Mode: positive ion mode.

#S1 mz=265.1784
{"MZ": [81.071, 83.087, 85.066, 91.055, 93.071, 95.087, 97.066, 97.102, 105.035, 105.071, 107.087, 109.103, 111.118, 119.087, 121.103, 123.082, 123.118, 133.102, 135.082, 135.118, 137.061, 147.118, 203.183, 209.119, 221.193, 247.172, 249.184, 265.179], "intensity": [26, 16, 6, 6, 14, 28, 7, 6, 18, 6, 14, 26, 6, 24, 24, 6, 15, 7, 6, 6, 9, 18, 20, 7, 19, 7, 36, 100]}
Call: Low-mass fragments fit 123.118 C9H15+, 97.102 C7H13+. Formula: undetermined. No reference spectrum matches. tR 4.9 min.

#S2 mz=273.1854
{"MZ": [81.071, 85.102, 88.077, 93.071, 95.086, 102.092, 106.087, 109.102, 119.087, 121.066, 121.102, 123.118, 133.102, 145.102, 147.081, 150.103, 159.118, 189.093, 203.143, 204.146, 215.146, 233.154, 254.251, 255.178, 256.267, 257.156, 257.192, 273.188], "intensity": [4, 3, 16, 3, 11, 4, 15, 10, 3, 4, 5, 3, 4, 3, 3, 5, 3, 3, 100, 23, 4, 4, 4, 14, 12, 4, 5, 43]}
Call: Best ion formula, uncertain: C18H25O2+. (p = 0.65). tR 5.0 min.
Peaks: 95.086 C7H11+; 109.102 C8H13+; 121.102 C9H13+; 203.143 C14H19O+ loss of C4H6O; 233.154 C15H21O2+ loss of C3H4; 273.188 C18H25O2+ precursor

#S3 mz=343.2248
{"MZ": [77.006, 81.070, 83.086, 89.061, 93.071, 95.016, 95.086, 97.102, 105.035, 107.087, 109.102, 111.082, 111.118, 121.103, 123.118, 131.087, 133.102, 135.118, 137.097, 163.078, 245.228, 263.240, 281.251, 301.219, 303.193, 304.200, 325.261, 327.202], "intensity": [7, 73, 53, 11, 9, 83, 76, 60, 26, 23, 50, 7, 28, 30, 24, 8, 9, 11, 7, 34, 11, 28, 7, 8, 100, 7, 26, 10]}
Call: Low-mass fragments fit 137.097 C9H13O+, 109.102 C8H13+, 97.102 C7H13+, 95.086 C7H11+, 83.086 C6H11+, 81.070 C6H9+. Formula: undetermined. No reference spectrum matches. tR 5.1 min.

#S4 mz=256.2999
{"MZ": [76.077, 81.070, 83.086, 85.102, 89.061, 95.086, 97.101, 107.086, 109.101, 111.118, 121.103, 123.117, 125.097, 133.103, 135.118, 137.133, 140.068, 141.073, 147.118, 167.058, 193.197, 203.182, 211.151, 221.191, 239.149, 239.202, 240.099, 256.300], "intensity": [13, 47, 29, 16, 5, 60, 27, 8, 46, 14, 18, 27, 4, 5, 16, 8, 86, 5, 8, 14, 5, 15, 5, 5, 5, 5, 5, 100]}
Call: Ion C17H38N+, likely [M+NH4]+ of C17H34; structure open. tR 5.1 min.

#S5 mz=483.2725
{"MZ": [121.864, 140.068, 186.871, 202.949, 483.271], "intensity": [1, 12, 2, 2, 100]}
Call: Best ion formula, uncertain: C22H44O9P+. A better scan would help confirm this. tR 5.1 min.

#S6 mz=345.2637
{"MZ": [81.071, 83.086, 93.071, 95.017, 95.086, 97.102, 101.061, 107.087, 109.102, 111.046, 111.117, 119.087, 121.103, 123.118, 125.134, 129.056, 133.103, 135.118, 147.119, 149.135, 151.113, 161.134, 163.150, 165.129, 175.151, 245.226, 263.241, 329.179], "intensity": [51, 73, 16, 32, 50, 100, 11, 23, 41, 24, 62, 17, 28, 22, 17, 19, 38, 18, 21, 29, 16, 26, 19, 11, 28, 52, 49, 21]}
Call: The ion is C19H37O5+. A better scan would help confirm this. tR 5.1 min.

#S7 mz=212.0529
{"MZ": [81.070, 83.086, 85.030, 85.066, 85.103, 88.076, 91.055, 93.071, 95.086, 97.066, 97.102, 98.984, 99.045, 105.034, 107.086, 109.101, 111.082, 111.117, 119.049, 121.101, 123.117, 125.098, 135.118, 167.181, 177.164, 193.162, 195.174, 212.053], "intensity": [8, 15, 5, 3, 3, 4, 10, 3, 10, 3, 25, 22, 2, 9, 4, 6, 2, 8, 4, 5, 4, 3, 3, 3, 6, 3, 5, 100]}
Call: Low-mass fragments fit 88.076 C4H10NO+. Formula: undetermined. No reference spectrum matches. tR 5.2 min.

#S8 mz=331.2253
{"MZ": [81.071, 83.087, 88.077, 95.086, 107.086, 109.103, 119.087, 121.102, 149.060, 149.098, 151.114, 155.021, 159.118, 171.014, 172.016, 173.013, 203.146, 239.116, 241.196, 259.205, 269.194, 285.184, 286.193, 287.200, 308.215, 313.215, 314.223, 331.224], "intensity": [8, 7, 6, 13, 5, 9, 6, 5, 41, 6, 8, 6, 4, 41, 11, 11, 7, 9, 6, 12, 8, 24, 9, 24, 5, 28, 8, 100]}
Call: Best ion formula, uncertain: C19H32NaO3+. This ion alone may not settle the call. tR 5.3 min.

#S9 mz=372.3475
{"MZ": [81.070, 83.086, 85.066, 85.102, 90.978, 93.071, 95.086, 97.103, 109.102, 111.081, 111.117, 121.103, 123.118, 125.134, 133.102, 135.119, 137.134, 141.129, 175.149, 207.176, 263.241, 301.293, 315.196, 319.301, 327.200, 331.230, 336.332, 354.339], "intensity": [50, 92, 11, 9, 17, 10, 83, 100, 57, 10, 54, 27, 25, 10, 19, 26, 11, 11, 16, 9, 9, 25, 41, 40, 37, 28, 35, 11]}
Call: Best ion formula, uncertain: C22H46NO3+. (p = 0.77). tR 5.3 min.
Peaks: 81.070 C6H9+; 83.086 C6H11+; 85.102 C6H13+; 93.071 C7H9+; 95.086 C7H11+; 109.102 C8H13+; 111.081 C7H11O+; 111.117 C8H15+; 125.134 C9H17+; 133.102 C10H13+; 137.134 C10H17+; 175.149 C13H19+; 319.301 C22H39O+ loss of 2 H2O + NH3

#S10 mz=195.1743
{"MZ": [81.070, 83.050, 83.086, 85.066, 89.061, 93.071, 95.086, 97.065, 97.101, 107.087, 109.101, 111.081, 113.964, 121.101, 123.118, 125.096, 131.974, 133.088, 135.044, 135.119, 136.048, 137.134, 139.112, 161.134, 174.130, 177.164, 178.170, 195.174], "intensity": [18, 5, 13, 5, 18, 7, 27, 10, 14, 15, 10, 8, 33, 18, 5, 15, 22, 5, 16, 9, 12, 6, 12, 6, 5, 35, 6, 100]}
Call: Tentatively the lipid FA 13:1 (C13H24O2, [M+H-H2O]+). tR 5.4 min.

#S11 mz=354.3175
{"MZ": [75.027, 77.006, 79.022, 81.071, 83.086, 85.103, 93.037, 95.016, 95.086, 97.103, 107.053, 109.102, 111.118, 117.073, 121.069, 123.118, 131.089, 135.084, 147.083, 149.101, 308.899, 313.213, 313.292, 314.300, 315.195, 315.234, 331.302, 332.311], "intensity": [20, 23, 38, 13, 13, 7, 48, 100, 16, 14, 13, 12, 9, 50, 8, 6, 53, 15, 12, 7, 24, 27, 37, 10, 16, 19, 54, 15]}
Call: Low-mass fragments fit 109.102 C8H13+, 95.086 C7H11+, 83.086 C6H11+, 81.071 C6H9+. Formula: undetermined. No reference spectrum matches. tR 5.5 min.

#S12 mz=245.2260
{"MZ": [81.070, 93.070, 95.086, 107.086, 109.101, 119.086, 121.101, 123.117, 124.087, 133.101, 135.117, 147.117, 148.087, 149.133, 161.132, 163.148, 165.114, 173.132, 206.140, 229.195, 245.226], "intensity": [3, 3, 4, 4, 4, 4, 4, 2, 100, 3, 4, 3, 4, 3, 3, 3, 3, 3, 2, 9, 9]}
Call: The ion is C18H29+. Some main peaks are unassigned, so the spectrum may be mixed. tR 5.6 min.

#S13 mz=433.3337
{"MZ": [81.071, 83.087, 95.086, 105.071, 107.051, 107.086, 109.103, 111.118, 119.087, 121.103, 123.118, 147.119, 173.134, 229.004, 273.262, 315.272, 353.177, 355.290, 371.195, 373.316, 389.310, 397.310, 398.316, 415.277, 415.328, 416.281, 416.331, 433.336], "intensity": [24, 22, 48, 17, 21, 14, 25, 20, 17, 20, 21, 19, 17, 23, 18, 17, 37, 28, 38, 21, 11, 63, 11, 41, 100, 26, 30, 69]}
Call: Low-mass fragments fit 105.071 C8H9+, 95.086 C7H11+. Formula: undetermined. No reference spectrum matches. tR 5.7 min.

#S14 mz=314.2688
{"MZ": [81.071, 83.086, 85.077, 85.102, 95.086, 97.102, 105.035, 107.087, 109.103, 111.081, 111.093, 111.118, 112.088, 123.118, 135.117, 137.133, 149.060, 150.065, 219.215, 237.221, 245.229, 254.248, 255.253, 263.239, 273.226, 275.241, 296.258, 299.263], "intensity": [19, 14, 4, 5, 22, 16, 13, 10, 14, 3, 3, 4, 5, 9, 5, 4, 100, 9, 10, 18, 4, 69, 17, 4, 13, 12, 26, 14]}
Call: The ion is C18H36NO3+. tR 5.9 min.

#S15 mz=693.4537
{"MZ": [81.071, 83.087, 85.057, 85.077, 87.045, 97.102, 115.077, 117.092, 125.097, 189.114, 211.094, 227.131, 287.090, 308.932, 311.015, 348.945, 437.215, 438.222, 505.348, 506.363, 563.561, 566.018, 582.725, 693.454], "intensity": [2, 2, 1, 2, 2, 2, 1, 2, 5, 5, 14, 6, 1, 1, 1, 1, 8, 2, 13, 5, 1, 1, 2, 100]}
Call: The ion is C37H66NaO10+. This ion alone may not settle the call. tR 6.0 min.

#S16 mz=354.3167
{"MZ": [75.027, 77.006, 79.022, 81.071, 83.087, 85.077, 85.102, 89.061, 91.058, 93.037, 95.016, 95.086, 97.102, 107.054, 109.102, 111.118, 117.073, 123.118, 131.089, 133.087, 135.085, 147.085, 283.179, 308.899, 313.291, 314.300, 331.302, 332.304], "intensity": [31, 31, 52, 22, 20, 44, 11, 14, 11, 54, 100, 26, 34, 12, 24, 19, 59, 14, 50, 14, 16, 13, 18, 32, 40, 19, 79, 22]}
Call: Low-mass fragments fit 109.102 C8H13+, 97.102 C7H13+, 95.086 C7H11+, 85.077 C4H9N2+. Formula: undetermined. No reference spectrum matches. tR 6.0 min.

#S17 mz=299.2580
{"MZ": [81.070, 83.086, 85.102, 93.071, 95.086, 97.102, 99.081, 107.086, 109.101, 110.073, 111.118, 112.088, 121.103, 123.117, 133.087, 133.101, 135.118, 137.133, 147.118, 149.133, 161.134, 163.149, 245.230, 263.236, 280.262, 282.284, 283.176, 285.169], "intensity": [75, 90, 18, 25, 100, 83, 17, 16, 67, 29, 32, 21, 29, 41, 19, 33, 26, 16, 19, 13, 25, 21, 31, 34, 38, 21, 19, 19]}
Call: Ion C18H35O3+, likely [M+H]+ of C18H34O3; structure open. (p = 0.77). tR 6.1 min.
Peaks: 81.070 C6H9+; 83.086 C6H11+; 85.102 C6H13+; 95.086 C7H11+; 97.102 C7H13+; 99.081 C6H11O+; 107.086 C8H11+; 109.101 C8H13+; 123.117 C9H15+; 133.101 C10H13+; 137.133 C10H17+; 147.118 C11H15+; 149.133 C11H17+; 163.149 C12H19+
Structure candidates for C18H34O3 [M+H]+, most likely first: FA 18:1+1O, CCCCCCCCC1OC1CCCCCCCC(=O)O: 0.30; 10-Oxooctadecanoic acid, CCCCCCCCC(=O)CCCCCCCCC(=O)O: 0.05; 12-Oxooctadecanoic acid, CCCCCCC(=O)CCCCCCCCCCC(=O)O: 0.04; other: 0.61

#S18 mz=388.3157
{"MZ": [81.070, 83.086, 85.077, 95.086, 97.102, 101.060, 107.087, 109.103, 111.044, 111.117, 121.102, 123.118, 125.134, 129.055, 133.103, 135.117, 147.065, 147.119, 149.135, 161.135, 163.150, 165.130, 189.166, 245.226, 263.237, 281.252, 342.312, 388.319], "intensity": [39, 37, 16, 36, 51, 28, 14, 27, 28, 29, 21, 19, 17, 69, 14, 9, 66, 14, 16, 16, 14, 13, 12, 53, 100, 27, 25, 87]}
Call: Losses from the precursor: CH2O2 to 342.312. Low-mass fragments fit 135.117 C10H15+, 129.055 C6H9O3+, 121.102 C9H13+, 111.117 C8H15+, 111.044 C6H7O2+, 101.060 C5H9O2+, 97.102 C7H13+, 95.086 C7H11+, 83.086 C6H11+, 81.070 C6H9+. Formula: undetermined. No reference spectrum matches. tR 6.1 min.

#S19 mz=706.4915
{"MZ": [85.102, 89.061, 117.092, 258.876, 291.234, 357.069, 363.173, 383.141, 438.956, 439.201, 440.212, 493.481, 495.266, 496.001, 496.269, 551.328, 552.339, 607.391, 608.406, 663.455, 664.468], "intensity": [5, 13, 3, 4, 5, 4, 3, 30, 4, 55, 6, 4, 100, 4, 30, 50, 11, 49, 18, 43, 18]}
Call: Ranked ion formulas (unconfirmed): C37H74NO7P2+ (60% of fragment height). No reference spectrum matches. tR 6.2 min.

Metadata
Listed for the study as a whole: Homo sapiens, environmental samples
Acquired on: Orbitrap (Q-Exactive)
Preparation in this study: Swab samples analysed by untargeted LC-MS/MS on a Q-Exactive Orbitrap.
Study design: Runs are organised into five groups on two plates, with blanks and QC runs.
Material: swab
